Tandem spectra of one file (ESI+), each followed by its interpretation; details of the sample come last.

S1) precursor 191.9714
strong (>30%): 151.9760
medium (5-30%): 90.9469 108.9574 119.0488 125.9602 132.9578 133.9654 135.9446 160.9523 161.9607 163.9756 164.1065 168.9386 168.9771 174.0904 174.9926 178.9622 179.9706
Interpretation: Likely inorganic or metal-containing ion. RT 14.6 min.

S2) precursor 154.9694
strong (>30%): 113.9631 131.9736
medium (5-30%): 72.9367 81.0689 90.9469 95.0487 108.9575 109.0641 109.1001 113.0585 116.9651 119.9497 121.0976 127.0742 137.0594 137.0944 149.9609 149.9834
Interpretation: Likely inorganic or metal-containing ion. RT 14.7 min.

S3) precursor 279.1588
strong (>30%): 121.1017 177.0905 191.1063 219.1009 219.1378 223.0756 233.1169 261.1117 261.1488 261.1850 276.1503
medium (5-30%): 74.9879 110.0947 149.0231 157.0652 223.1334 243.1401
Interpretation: Composition C16H23O4+; not identified further. RT 14.8 min.

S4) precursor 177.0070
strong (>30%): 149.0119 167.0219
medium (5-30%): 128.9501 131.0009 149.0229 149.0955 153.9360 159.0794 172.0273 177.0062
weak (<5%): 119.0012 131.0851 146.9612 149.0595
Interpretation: Likely metal adduct ion. RT 14.8 min.

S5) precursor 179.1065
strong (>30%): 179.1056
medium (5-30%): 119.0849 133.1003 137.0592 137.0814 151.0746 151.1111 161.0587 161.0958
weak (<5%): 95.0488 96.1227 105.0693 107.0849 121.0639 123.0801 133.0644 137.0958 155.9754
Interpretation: Composition C11H15O2+; not identified further. RT 15.0 min.
Assigned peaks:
  95.0488 = C6H7O+
  105.0693 = C8H9+
  107.0849 = C8H11+
  119.0849 = C9H11+
  121.0639 = C8H9O+
  123.0801 = C8H11O+
  133.0644 = C9H9O+
  133.1003 = C10H13+
  137.0592 = C8H9O2+
  137.0958 = C9H13O+
  151.0746 = C9H11O2+
  151.1111 = C10H15O+
  161.0958 = C11H13O+
  179.1056 = precursor

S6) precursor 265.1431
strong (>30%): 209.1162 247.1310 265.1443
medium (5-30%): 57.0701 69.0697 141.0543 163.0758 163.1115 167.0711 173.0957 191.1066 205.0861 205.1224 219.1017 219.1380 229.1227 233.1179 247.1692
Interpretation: Likely formula C15H20O4 ([M+H]+, ion C15H21O4+). RT 15.0 min.
Assigned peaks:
  57.0701 = C4H9+
  69.0697 = C5H9+
  141.0543 = C7H9O3+
  163.1115 = C11H15O+
  173.0957 = C12H13O+
  191.1066 = C12H15O2+
  209.1162 = C12H17O3+
  247.1310 = C15H19O3+
  265.1443 = precursor

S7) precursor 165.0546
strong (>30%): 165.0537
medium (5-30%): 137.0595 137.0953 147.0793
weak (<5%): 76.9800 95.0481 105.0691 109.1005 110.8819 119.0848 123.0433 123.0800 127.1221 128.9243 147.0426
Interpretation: Ion formula probably C9H9O3+. RT 15.1 min.

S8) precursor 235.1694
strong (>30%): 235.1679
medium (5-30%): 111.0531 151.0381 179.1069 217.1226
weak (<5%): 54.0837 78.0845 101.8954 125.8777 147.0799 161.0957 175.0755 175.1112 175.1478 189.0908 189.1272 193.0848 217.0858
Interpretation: Composition C15H23O2+; not identified further. A better scan would help confirm this. RT 15.2 min.

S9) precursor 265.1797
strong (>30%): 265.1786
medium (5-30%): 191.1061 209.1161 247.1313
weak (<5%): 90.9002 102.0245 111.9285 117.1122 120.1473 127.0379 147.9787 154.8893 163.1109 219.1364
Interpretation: Ion formula probably C16H25O3+. RT 15.3 min.
Assigned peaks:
  127.0379 = C6H7O3+
  163.1109 = C11H15O+
  191.1061 = C12H15O2+
  209.1161 = C12H17O3+
  219.1364 = C14H19O2+
  265.1786 = precursor
Chance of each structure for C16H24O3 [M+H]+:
  0.13 butyl 2-(cyclohexen-1-ylmethylidene)-3-oxopentanoate, CCCCOC(=O)C(=CC1=CCCCC1)C(=O)CC
  0.05 Pestalotheol H, CC(C)=CCC1=CC2OC(C(C)(C)O)CC2CC1=O
  0.82 not listed

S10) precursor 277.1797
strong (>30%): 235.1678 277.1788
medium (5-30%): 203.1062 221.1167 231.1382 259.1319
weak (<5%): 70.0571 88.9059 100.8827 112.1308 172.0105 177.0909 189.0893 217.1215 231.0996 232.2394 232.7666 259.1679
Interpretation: Ion formula probably C17H25O3+. A better scan would help confirm this. RT 15.4 min.
Assigned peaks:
  177.0909 = C11H13O2+
  189.0893 = C12H13O2+
  203.1062 = C13H15O2+
  217.1215 = C14H17O2+
  221.1167 = C13H17O3+
  235.1678 = C15H23O2+
  259.1679 = C17H23O2+
  277.1788 = precursor
Chance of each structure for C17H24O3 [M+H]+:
  0.09 CC1=C(C2=C(O)CC(C)(C)CC2=O)C(C)(C)CC(=O)C1
  0.05 (2,6-ditert-butyl-4-formylphenyl) acetate, CC(=O)Oc1c(C(C)(C)C)cc(C=O)cc1C(C)(C)C
  0.86 not listed

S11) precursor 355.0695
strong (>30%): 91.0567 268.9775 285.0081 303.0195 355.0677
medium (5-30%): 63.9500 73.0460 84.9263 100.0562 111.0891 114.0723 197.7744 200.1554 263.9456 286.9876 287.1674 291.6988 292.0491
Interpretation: Likely siloxane background ion. A better scan would help confirm this. RT 15.4 min.

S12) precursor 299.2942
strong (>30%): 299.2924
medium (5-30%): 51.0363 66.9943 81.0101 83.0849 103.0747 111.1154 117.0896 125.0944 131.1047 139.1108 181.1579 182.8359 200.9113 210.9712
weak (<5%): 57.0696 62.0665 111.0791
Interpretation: Likely formula C19H38O2 ([M+H]+, ion C19H39O2+). RT 15.4 min.

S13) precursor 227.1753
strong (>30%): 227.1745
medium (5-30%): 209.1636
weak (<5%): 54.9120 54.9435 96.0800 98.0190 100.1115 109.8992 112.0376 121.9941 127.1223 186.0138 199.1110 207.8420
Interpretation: Likely formula C12H22N2O2 ([M+H]+, ion C12H23N2O2+). A better scan would help confirm this. RT 15.4 min.
Assigned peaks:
  96.0800 = C6H10N+
  100.1115 = C6H14N+
  127.1223 = C7H15N2+
  209.1636 = C12H21N2O+
  227.1745 = precursor
Chance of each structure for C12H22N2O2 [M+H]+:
  0.20 1,8-diazacyclotetradeca-7,14-diene-7,14-diol, OC1=NCCCCCC(O)=NCCCCC1
  0.04 1,8-diazacyclotetradecane-2,7-dione, O=C1CCCCC(=O)NCCCCCCN1
  0.76 not listed

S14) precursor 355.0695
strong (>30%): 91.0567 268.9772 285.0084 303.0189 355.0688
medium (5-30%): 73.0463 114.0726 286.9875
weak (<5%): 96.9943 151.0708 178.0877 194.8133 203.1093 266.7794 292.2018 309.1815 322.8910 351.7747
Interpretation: Likely siloxane background ion. A better scan would help confirm this. RT 15.8 min.

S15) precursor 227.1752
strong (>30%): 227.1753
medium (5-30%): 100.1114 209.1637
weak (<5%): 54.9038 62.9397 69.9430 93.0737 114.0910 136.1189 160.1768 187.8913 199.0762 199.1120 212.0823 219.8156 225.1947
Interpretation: Composition C12H23N2O2+; not identified further. A better scan would help confirm this. RT 15.8 min.
Assigned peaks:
  100.1114 = C6H14N+
  114.0910 = C6H12NO+
  209.1637 = C12H21N2O+
  227.1753 = precursor

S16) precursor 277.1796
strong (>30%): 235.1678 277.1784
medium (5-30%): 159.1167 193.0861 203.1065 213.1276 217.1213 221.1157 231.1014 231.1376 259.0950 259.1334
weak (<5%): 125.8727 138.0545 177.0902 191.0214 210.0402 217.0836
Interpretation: Composition C17H25O3+; not identified further. A better scan would help confirm this. RT 15.8 min.
Assigned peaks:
  159.1167 = C12H15+
  177.0902 = C11H13O2+
  203.1065 = C13H15O2+
  217.1213 = C14H17O2+
  221.1157 = C13H17O3+
  231.1376 = C15H19O2+
  235.1678 = C15H23O2+
  277.1784 = precursor

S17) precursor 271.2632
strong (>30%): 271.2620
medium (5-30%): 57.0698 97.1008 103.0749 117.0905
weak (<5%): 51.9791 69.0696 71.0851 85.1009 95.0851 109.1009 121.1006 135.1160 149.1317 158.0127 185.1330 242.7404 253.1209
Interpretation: Likely formula C17H34O2 ([M+H]+, ion C17H35O2+). Class: Fatty Acyls. RT 16.0 min.
Assigned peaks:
  57.0698 = C4H9+
  69.0696 = C5H9+
  71.0851 = C5H11+
  85.1009 = C6H13+
  95.0851 = C7H11+
  97.1008 = C7H13+
  103.0749 = C5H11O2+
  109.1009 = C8H13+
  117.0905 = C6H13O2+
  121.1006 = C9H13+
  135.1160 = C10H15+
  149.1317 = C11H17+
  271.2620 = precursor
Chance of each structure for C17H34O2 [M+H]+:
  0.13 Methyl hexadecanoate, CCCCCCCCCCCCCCCC(=O)OC
  0.87 not listed

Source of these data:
Source given for the study: environmental samples
MS platform: LTQ Orbitrap Elite
Run details: material: seawater or river water, PPL solid-phase extract
Study: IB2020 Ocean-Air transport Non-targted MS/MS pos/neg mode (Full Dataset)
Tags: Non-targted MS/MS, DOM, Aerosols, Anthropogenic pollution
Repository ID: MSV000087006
